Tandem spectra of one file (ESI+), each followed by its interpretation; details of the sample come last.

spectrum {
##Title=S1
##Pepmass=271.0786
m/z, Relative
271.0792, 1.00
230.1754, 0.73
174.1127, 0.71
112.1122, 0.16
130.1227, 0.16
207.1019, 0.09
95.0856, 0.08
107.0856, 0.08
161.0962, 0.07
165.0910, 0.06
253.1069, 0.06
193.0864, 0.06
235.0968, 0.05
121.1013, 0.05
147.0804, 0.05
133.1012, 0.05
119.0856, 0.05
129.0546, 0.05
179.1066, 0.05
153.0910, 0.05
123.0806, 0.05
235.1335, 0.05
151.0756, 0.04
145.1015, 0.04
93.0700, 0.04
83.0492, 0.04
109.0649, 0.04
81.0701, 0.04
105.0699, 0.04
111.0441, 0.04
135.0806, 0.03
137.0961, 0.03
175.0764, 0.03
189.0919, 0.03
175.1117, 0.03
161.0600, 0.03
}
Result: Ion formula C10H16NaO7+; adduct and structure open. Another ion of the same compound would help confirm this. Much of the strong signal is not assigned to this ion. Observed at 279 s.

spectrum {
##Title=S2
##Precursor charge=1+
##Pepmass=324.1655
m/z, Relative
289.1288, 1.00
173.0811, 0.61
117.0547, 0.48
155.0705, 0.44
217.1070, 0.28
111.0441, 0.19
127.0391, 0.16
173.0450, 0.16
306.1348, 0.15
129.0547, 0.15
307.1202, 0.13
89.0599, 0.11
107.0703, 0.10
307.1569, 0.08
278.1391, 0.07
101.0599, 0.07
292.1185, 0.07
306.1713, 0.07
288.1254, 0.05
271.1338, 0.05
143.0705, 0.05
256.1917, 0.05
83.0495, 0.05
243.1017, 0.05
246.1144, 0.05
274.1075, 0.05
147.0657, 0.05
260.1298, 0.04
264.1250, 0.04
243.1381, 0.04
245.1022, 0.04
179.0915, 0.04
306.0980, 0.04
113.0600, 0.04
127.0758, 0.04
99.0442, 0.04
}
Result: Tentatively 6-[2-[2-(2-carboxyethoxy)ethoxy]ethoxy]-6-oxohexanoic acid, O=C(O)CCCCC(=O)OCCOCCOCCC(=O)O or a related isomer (C13H22O8, [M+NH4]+). Estimated probability 0.50. Observed at 276 s.
Peak assignments: m/z 83.0495 C5H7O+ | m/z 89.0599 C4H9O2+ | m/z 101.0599 C5H9O2+ | m/z 107.0703 C4H11O3+ | m/z 111.0441 C6H7O2+ | m/z 117.0547 C5H9O3+ | m/z 127.0391 C6H7O3+ | m/z 129.0547 C6H9O3+ | m/z 143.0705 C7H11O3+ | m/z 147.0657 C6H11O4+ | m/z 155.0705 C8H11O3+ | m/z 173.0450 C7H9O5+ | m/z 173.0811 C8H13O4+ | m/z 179.0915 C7H15O5+ | m/z 217.1070 C10H17O5+ | m/z 245.1022 C11H17O6+ (C2H9NO2 lost) | m/z 289.1288 C13H21O7+ (H2O + NH3 lost)

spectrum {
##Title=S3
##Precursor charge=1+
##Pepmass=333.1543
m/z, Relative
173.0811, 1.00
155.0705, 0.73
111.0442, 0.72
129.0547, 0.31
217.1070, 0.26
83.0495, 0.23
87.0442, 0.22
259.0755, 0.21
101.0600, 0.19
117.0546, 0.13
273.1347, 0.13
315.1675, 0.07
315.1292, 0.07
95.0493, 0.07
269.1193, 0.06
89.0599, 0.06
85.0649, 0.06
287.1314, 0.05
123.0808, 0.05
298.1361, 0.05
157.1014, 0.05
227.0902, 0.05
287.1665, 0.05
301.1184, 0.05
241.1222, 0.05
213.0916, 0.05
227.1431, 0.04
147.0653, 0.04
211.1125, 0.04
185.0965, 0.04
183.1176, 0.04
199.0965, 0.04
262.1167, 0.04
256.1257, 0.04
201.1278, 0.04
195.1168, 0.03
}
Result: Ranked ion formulas (unconfirmed): C15H25O8+ 0.72. If right, neutral C15H24O8, [M+H]+. If C15H25O8+: fragments: 217.1070 C10H17O5+, 213.0916 C14H13O2+, 173.0811 C8H13O4+, 157.1014 C12H13+, 155.0705 C8H11O3+, 147.0653 C6H11O4+, 129.0547 C6H9O3+, 123.0808 C8H11O+, 117.0546 C5H9O3+, 111.0442 C6H7O2+, 101.0600 C5H9O2+, 95.0493 C6H7O+, 89.0599 C4H9O2+, 87.0442 C4H7O2+, 85.0649 C5H9O+, 83.0495 C5H7O+. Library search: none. Observed at 285 s.

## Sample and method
Source given for the study: environmental samples
MS platform: Q Exactive
Setting: coral reef
Material: reef water dissolved organic matter
Data set: Moorea2021 Diel PearlJam Recharge
Repository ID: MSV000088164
